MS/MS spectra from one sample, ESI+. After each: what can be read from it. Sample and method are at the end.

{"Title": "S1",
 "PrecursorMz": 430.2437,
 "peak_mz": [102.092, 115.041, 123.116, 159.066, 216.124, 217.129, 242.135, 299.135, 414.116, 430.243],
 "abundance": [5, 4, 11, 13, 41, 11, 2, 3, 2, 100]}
Tentative composition C21H36NO8+. A better scan would help confirm this. Confidence 0.79. Retention 3.5 min.
Peak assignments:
- 102.092 C5H12NO+
- 123.116 C9H15+
- 159.066 C7H11O4+
- 216.124 C10H18NO4+
- 430.243 C21H36NO8+ (precursor)

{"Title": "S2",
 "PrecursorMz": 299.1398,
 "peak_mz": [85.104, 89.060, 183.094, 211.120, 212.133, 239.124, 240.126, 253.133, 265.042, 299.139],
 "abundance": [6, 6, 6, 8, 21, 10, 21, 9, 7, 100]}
The ion is C17H19N2O3+. A better scan would help confirm this. Retention 3.5 min.

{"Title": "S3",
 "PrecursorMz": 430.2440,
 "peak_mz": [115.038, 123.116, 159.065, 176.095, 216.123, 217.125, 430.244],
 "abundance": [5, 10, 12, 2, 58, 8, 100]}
Tentative composition C21H36NO8+. A better scan would help confirm this. Confidence 0.79. Retention 3.5 min.
Peak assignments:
- 115.038 C5H7O3+
- 123.116 C9H15+
- 159.065 C7H11O4+
- 216.123 C10H18NO4+
- 430.244 C21H36NO8+ (precursor)

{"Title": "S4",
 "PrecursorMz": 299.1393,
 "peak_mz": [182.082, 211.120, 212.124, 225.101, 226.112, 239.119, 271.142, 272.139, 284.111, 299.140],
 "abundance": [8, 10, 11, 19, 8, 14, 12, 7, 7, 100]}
Tentative composition C17H19N2O3+. Retention 3.5 min.

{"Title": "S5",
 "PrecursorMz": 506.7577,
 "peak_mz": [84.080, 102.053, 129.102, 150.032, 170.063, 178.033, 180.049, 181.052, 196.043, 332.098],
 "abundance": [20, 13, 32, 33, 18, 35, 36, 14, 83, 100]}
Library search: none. Formula: undetermined. Small ions: 129.102 C6H13N2O+. Retention 3.5 min.

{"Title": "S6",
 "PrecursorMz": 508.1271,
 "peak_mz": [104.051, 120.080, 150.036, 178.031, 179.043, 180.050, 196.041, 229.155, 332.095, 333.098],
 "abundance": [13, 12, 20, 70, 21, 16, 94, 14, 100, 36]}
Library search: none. Formula: undetermined. Neutral losses: C6H8O6 to 332.095. Small ions: 120.080 C8H10N+. Retention 3.5 min.

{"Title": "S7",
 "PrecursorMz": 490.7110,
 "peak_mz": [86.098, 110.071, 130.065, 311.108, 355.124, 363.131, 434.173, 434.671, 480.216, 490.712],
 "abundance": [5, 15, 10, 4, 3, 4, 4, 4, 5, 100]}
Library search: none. Formula: undetermined. Small ions: 130.065 C9H8N+, 110.071 C5H8N3+. Retention 3.5 min.

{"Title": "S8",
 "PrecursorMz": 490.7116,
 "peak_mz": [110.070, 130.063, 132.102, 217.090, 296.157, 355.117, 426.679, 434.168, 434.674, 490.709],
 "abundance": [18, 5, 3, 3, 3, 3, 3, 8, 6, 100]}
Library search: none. Formula: undetermined. Small ions: 132.102 C6H14NO2+. Retention 3.5 min.

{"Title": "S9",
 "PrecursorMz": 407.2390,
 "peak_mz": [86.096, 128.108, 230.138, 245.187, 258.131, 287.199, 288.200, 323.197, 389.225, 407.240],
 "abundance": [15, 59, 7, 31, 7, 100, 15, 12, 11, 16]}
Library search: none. Formula: undetermined. Neutral losses: C6H10O5 to 245.187. Small ions: 128.108 C7H14NO+, 86.096 C5H12N+. Retention 3.5 min.

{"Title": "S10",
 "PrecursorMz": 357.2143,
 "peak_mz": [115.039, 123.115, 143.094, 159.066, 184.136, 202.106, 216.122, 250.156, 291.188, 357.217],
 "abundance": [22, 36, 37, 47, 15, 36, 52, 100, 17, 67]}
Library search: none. Formula: undetermined. Small ions: 115.039 C5H7O3+. Retention 3.6 min.

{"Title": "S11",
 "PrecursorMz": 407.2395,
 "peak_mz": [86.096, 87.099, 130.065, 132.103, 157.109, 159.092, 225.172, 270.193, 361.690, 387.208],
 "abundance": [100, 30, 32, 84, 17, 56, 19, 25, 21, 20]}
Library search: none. Formula: undetermined. Small ions: 130.065 C9H8N+, 86.096 C5H12N+. Retention 3.6 min.

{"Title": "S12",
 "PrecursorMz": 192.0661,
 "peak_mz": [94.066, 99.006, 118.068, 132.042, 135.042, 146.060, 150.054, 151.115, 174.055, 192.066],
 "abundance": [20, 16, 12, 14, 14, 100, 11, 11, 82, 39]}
Likely formula C10H9NO3 ([M+H]+, ion C10H10NO3+). A better scan would help confirm this. Confidence 0.84. Retention 3.6 min.
Peak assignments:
- 94.066 C6H8N+ (C4H2O3 lost)
- 146.060 C9H8NO+ (CH2O2 lost)
- 150.054 C8H8NO2+ (C2H2O lost)
- 174.055 C10H8NO2+ (H2O lost)
- 192.066 C10H10NO3+ (precursor)

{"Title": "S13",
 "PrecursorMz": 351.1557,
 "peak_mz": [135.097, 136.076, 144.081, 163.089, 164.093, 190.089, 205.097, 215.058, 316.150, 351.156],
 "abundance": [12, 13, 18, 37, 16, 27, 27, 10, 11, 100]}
Tentative composition C17H23N2O6+. A better scan would help confirm this. Retention 3.7 min.

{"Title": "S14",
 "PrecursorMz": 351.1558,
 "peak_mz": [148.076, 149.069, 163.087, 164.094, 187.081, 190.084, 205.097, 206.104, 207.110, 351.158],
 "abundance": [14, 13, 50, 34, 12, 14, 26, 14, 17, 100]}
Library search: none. Ranked ion formulas (unconfirmed): C17H23N2O6+ (score 0.13, explains 61%). Neutral losses: C6H10O4 to 205.097, C8H13NO5 to 148.076. Retention 3.7 min.

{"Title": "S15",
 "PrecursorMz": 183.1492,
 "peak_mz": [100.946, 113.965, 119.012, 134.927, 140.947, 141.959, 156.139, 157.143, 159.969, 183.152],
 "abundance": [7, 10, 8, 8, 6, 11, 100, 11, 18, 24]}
Likely formula C10H18N2O ([M+H]+, ion C10H19N2O+). A better scan would help confirm this. Confidence 0.86. Retention 3.8 min.
Peak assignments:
- 156.139 C9H18NO+ (HCN lost)

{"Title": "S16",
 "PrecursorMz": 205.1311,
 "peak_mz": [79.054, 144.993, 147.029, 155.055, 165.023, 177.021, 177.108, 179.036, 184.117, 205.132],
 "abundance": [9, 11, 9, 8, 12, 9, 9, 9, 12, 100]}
Tentative composition C10H18N2NaO+. A better scan would help confirm this. Retention 3.8 min.

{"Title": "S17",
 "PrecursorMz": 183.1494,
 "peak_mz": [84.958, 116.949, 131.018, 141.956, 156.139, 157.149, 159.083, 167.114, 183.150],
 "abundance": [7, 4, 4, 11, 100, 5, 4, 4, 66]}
Likely formula C10H18N2O ([M+H]+, ion C10H19N2O+). A better scan would help confirm this. Confidence 0.92. Retention 3.8 min.
Peak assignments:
- 156.139 C9H18NO+ (HCN lost)
- 183.150 C10H19N2O+ (precursor)

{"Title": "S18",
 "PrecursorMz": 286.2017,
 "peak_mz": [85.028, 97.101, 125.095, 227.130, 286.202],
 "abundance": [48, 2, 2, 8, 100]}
The ion is C15H28NO4+. Likely class: Fatty Acyls. A better scan would help confirm this. Confidence 0.98. Retention 3.8 min.
Peak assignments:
- 85.028 C4H5O2+
- 97.101 C7H13+
- 125.095 C8H13O+
- 286.202 C15H28NO4+ (precursor)

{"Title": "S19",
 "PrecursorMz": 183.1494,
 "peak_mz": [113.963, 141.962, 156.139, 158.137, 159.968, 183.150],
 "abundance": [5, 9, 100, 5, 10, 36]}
Likely formula C10H18N2O ([M+H]+, ion C10H19N2O+). A better scan would help confirm this. Confidence 0.90. Retention 3.8 min.
Peak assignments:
- 156.139 C9H18NO+ (HCN lost)
- 183.150 C10H19N2O+ (precursor)

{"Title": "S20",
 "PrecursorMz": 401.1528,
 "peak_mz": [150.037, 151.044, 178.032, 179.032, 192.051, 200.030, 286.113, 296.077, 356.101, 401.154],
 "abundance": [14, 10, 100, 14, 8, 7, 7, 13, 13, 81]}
Likely formula C21H24N2O4S ([M+H]+, ion C21H25N2O4S+). Confidence 0.70. Retention 3.8 min.
Structure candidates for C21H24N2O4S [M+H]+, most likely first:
- N-Desmethyl Diltiazem, CNCCN1C(=O)C(OC(C)=O)C(c2ccc(OC)cc2)Sc2ccccc21: 0.39
- CC(=O)OC1C(=O)N(CCN(C)C)c2ccccc2SC1c1ccc(O)cc1: 0.17
- COc1ccc(C2Sc3ccccc3N(CCN(C)C)C(=O)C2OC=O)cc1: 0.04
- something else: 0.40
Peak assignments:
- 150.037 C8H8NS+
- 178.032 C9H8NOS+
- 401.154 C21H25N2O4S+ (precursor)

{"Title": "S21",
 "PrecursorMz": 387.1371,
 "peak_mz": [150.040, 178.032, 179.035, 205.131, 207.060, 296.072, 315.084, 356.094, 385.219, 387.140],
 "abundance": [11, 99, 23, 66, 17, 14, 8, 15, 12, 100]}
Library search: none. Formula: undetermined. Neutral losses: C3H9NO2 to 296.072. Retention 3.8 min.

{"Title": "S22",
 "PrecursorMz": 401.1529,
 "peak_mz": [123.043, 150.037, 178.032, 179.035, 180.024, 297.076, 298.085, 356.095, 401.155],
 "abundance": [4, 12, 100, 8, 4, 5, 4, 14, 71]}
Tentatively CC(=O)OC1C(=O)N(CCN(C)C)c2ccccc2SC1c1ccc(O)cc1 (C21H24N2O4S, [M+H]+). Likely class: Benzothiazepines. Confidence 0.53. Retention 3.9 min.
Structure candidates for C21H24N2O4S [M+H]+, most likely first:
- CC(=O)OC1C(=O)N(CCN(C)C)c2ccccc2SC1c1ccc(O)cc1: 0.53
- N-Desmethyl Diltiazem, CNCCN1C(=O)C(OC(C)=O)C(c2ccc(OC)cc2)Sc2ccccc21: 0.13
- something else: 0.34
Peak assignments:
- 123.043 C7H7O2+
- 150.037 C8H8NS+
- 178.032 C9H8NOS+
- 356.095 C19H18NO4S+ (C2H7N lost)
- 401.155 C21H25N2O4S+ (precursor)

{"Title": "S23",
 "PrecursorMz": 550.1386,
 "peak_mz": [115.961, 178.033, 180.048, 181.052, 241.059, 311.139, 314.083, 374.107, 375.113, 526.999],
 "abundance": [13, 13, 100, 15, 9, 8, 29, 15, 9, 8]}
Tentative composition C24H26F2N5O4S2+. Confidence 0.55. Retention 3.9 min.
Peak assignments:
- 241.059 C6H14FN4OS2+
- 314.083 C17H13FNO4+

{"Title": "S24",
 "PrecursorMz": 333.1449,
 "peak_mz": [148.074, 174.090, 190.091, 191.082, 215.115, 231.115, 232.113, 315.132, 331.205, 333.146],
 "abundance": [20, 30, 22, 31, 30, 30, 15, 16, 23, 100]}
Tentative composition C17H21N2O5+. A better scan would help confirm this. Retention 3.9 min.

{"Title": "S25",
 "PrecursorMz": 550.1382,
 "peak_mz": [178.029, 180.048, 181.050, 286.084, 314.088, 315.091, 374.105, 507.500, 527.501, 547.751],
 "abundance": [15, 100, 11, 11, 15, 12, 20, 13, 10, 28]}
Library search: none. Ranked ion formulas (unconfirmed): C25H28NO11S+ (score 0.16, explains 64%). Neutral losses: C6H8O6 to 374.105. Retention 3.9 min.

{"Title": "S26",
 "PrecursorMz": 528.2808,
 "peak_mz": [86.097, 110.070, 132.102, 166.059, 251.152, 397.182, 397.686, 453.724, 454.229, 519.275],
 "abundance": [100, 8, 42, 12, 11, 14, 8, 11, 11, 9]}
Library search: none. Formula: undetermined. Small ions: 132.102 C6H14NO2+, 86.097 C5H12N+. Retention 3.9 min.

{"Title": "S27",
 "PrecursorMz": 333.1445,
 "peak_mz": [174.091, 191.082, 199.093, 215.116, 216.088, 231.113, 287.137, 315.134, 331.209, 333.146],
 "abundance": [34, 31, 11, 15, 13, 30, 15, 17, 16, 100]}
Tentative composition C17H21N2O5+. Retention 3.9 min.

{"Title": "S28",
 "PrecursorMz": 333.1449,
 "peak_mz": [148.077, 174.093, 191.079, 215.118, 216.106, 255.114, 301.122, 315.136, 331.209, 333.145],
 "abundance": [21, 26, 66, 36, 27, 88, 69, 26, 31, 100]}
Tentative composition C17H21N2O5+. A better scan would help confirm this. Retention 4.0 min.

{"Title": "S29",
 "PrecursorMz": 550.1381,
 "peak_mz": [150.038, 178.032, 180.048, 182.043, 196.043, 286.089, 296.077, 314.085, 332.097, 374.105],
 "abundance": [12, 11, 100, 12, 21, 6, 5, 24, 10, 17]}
Tentative composition C25H28NO11S+. Confidence 0.59. Retention 4.0 min.
Peak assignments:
- 178.032 C9H8NOS+
- 180.048 C9H10NOS+
- 196.043 C9H10NO2S+
- 286.089 C16H16NO2S+
- 296.077 C13H14NO7+
- 314.085 C17H16NO3S+
- 374.105 C19H20NO5S+

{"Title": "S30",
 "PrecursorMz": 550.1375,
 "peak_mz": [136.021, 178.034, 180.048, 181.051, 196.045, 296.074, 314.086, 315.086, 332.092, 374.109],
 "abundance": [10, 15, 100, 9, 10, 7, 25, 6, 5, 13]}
Tentative composition C25H28NO11S+. Confidence 0.59. Retention 4.0 min.
Peak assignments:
- 136.021 C7H6NS+
- 180.048 C9H10NOS+
- 196.045 C5H10NO7+
- 296.074 C17H14NO2S+
- 314.086 C13H16NO8+
- 315.086 C17H15O6+
- 332.092 C20H14NO4+
- 374.109 C15H20NO10+

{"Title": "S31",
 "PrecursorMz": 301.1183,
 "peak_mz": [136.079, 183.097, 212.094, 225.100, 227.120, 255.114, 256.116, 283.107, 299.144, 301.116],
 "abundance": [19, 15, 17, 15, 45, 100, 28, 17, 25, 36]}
Likely formula C16H16N2O4 ([M+H]+, ion C16H17N2O4+). Retention 4.0 min.

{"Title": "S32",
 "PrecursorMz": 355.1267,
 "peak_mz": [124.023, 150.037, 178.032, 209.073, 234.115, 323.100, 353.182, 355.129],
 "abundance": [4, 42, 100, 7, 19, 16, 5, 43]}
Tentative composition C17H20N2NaO5+. A better scan would help confirm this. Retention 4.0 min.

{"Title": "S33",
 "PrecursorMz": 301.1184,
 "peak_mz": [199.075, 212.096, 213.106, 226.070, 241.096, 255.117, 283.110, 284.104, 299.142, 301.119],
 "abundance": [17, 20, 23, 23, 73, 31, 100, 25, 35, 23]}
Tentative composition C16H17N2O4+. Retention 4.1 min.

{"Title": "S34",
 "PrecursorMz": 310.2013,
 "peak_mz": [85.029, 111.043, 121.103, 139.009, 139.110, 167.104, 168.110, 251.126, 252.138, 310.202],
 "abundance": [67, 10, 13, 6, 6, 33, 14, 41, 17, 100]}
The ion is C17H28NO4+. Retention 4.1 min.

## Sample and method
Sample origin: Homo sapiens
Acquired on: maXis 4G
Preparation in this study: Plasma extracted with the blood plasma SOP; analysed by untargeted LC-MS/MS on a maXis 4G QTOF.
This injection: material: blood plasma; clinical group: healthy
Title: Nobel twin study blood plasma
